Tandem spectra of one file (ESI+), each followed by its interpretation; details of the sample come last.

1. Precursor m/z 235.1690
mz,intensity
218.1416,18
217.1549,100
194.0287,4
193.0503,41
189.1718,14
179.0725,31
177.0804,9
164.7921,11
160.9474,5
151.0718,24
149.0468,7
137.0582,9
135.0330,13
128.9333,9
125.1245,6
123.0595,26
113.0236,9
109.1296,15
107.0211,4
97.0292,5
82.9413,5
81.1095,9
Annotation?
Ion formula probably C15H23O2+. A better scan would help confirm this. It comes off at 20.3 min.

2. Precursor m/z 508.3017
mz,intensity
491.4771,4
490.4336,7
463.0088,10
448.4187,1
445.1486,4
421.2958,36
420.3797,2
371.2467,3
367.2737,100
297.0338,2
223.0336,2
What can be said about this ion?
Ion formula C24H47NO8P+; adduct and structure open. A better scan would help confirm this. It comes off at 20.3 min.

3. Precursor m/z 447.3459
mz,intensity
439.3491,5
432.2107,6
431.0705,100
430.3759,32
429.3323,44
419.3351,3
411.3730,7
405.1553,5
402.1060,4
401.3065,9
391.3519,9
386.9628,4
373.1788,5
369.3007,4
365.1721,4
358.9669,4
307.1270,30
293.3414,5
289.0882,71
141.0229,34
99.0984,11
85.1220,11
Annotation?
Ion formula probably C28H47O4+. Some main peaks are unassigned, so the spectrum may be mixed. It comes off at 20.4 min.

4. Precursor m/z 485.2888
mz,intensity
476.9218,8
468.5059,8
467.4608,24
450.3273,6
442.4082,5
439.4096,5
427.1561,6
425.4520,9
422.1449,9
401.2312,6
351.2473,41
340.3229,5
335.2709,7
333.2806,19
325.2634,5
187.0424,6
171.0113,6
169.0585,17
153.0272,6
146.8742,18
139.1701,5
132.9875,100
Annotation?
Ion formula C29H41O6+; adduct and structure open. A better scan would help confirm this. Some main peaks are unassigned, so the spectrum may be mixed. It comes off at 20.5 min.

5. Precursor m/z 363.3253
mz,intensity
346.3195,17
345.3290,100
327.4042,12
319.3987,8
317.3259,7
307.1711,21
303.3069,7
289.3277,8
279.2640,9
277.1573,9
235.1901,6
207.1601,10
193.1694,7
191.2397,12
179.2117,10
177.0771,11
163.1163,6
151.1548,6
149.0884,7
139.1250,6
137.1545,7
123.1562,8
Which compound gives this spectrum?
Ion formula probably C24H43O2+. A better scan would help confirm this. Some main peaks are unassigned, so the spectrum may be mixed. It comes off at 20.5 min.

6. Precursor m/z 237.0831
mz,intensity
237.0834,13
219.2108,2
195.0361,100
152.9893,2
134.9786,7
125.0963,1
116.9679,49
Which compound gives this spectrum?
Probably not a sample metabolite as such: calcium adduct ion, CaC8H21O3S+. Estimated probability 0.93. It comes off at 20.6 min.

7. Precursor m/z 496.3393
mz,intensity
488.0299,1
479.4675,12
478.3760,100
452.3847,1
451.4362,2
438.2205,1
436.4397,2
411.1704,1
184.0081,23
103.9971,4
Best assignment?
Ion formula probably C24H51NO7P+. Some main peaks are unassigned, so the spectrum may be mixed. It comes off at 20.6 min.

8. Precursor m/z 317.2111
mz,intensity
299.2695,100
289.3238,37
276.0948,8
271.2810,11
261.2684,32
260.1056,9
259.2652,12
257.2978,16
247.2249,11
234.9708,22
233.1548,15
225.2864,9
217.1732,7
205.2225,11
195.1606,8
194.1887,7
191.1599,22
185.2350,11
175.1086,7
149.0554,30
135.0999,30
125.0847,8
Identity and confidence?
Ion formula probably C20H29O3+. A better scan would help confirm this. It comes off at 20.7 min.

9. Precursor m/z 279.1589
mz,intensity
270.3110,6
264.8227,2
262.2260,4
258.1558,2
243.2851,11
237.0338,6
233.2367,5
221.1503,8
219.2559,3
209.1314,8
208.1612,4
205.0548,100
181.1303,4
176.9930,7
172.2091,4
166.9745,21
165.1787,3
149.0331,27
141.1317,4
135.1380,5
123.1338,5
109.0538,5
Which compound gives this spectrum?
Ion formula C16H23O4+; adduct and structure open. A better scan would help confirm this. Some main peaks are unassigned, so the spectrum may be mixed. It comes off at 20.9 min.

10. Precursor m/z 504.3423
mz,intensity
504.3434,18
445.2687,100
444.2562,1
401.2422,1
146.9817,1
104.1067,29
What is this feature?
Precursor loses C3H9N to 445.2687. Tentatively the lipid LPC O-16:0 (C24H52NO6P, [M+Na]+). Estimated probability 0.63. It comes off at 20.9 min.

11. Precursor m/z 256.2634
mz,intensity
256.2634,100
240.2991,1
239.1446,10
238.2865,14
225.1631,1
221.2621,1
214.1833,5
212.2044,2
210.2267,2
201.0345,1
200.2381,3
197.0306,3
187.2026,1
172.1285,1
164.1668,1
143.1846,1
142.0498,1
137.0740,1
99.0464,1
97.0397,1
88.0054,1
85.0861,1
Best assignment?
Ion formula probably C16H34NO+. A better scan would help confirm this. It comes off at 20.9 min.

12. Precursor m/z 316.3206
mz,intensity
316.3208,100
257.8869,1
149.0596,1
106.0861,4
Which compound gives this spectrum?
Ion formula C19H42NO2+; adduct and structure open. Estimated probability 0.92. It comes off at 21.0 min.
Ranked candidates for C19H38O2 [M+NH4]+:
- Methyl stearate, CCCCCCCCCCCCCCCCCC(=O)OC 30%
- FA 19:0, CCCCCCCCCCCCCCCCCCC(=O)O 13%
- not listed 57%

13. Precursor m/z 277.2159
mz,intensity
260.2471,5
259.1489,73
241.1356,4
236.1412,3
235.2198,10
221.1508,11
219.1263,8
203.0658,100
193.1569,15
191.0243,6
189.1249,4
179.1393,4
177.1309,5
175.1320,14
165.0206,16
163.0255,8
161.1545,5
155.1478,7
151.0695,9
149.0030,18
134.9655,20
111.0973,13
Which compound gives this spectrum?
Ion formula C18H29O2+; adduct and structure open. A better scan would help confirm this. Some main peaks are unassigned, so the spectrum may be mixed. It comes off at 21.1 min.

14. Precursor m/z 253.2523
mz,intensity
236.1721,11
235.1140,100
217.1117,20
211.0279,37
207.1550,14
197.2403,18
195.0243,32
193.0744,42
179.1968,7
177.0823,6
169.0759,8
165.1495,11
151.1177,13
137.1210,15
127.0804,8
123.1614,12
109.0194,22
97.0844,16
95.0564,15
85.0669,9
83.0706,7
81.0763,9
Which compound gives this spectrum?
Ion formula probably C17H33O+. A better scan would help confirm this. Some main peaks are unassigned, so the spectrum may be mixed. It comes off at 21.3 min.

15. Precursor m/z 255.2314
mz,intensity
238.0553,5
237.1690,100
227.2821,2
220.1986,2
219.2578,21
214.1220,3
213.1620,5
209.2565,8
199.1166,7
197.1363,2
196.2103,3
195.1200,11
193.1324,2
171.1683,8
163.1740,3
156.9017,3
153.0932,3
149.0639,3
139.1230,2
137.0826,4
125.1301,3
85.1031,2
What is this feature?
Ion formula probably C16H31O2+. Some main peaks are unassigned, so the spectrum may be mixed. It comes off at 21.4 min.

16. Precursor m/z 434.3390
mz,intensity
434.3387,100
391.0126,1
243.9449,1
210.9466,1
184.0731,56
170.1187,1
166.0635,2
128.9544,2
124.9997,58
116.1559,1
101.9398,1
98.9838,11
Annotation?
Likely formula C23H48NO4P ([M+H]+, ion C23H49NO4P+). Likely class: Organonitrogen compounds. Estimated probability 0.83. It comes off at 21.4 min.
Ranked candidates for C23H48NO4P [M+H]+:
- oleylphosphocholine, CCCCCCCCC=CCCCCCCCCOP(=O)([O-])OCC[N+](C)(C)C 30%
- not listed 70%

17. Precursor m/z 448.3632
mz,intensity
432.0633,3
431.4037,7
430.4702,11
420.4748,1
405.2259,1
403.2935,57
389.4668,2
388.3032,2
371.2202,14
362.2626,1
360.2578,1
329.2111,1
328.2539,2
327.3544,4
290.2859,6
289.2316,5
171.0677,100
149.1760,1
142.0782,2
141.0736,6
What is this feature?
Ion formula probably C24H50NO6+. A better scan would help confirm this. It comes off at 21.6 min.

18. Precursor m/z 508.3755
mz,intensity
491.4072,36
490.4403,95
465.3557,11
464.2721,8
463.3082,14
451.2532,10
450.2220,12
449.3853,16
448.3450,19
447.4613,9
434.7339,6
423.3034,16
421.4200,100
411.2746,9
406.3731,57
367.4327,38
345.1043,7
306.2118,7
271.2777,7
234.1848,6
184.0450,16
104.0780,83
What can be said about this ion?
Ion formula probably C26H55NO6P+. Some main peaks are unassigned, so the spectrum may be mixed. It comes off at 21.7 min.

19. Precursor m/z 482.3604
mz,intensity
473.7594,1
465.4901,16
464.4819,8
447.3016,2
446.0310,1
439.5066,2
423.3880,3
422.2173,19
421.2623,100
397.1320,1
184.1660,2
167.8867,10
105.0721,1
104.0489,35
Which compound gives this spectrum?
Ion formula C24H53NO6P+; adduct and structure open. A better scan would help confirm this. Some main peaks are unassigned, so the spectrum may be mixed. It comes off at 21.9 min.

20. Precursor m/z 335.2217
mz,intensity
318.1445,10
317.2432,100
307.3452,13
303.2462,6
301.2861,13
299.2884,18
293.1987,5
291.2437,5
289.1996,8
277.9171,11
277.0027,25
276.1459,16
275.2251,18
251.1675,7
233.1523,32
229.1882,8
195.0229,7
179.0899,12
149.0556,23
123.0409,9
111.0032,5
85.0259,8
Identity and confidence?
Ion formula probably C20H31O4+. A better scan would help confirm this. Some main peaks are unassigned, so the spectrum may be mixed. It comes off at 22.0 min.

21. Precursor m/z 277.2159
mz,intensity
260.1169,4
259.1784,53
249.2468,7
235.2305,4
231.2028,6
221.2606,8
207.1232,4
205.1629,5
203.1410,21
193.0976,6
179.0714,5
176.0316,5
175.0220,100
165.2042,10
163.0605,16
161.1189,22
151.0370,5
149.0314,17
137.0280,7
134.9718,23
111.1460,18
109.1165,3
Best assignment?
Ion formula C18H29O2+; adduct and structure open. A better scan would help confirm this. Some main peaks are unassigned, so the spectrum may be mixed. It comes off at 22.1 min.

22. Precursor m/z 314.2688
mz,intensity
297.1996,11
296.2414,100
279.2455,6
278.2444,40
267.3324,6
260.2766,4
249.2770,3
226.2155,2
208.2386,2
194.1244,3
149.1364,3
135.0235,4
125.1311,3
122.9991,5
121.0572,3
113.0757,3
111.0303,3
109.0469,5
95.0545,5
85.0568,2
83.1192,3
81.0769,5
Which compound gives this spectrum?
Ion formula probably C18H36NO3+. Some main peaks are unassigned, so the spectrum may be mixed. It comes off at 22.3 min.

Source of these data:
Organism: Homo sapiens
Instrument: LTQ Orbitrap Velos
Study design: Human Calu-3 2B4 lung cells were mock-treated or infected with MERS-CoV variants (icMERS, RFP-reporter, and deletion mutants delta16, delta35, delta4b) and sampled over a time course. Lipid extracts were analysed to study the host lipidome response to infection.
Sample metadata: method: lipidomics, positive mode; time: 0 hours; treatment: MERS-CoV expressing RFP infection; material: Calu-3 2B4 cells
Project: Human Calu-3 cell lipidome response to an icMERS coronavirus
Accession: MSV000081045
